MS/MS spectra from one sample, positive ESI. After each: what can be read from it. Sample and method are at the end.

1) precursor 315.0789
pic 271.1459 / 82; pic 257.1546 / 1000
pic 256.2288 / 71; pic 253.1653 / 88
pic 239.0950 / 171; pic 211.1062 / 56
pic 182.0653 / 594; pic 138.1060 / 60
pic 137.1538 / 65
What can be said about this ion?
Ion formula probably C10H16N2NaO8+. This scan alone may not settle the call. Much of the strong signal is not assigned to this ion. tR 3.1 min.

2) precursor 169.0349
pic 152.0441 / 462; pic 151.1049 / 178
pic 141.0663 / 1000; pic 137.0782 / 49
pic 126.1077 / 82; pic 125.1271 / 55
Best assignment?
Ion formula probably C5H5N4O3+. This scan alone may not settle the call. Much of the strong signal is not assigned to this ion. tR 3.4 min.

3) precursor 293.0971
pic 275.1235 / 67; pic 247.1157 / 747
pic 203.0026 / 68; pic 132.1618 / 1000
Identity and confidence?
Ion formula probably C10H17N2O8+. Another ion of the same compound would help confirm this. Much of the strong signal is not assigned to this ion. tR 3.7 min.

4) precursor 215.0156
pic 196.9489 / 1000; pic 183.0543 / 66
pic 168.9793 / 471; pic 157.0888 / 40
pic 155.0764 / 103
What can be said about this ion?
The ion is C6H8NaO7+. This scan alone may not settle the call. Much of the strong signal is not assigned to this ion. tR 3.7 min.

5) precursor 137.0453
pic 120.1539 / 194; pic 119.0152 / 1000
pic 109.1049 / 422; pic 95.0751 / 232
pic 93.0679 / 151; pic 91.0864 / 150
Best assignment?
Ion formula probably C4H9O5+. This scan alone may not settle the call. Much of the strong signal is not assigned to this ion. tR 3.9 min.

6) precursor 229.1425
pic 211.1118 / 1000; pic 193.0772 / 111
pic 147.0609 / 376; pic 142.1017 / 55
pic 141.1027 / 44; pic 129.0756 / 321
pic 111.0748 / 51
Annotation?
The ion is C12H21O4+. This scan alone may not settle the call. Much of the strong signal is not assigned to this ion. tR 4.7 min.

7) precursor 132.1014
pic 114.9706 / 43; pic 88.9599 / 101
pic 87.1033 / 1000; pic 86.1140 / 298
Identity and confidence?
Ion formula probably C6H14NO2+. tR 5.0 min.

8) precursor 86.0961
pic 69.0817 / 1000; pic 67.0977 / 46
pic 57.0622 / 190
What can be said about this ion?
The ion is C5H12N+. This scan alone may not settle the call. Much of the strong signal is not assigned to this ion. tR 5.1 min.

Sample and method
Source: Homo sapiens
Mass spectrometer: LTQ Orbitrap Velos (Thermo Scientific)
This injection: material: maternal plasma
Project: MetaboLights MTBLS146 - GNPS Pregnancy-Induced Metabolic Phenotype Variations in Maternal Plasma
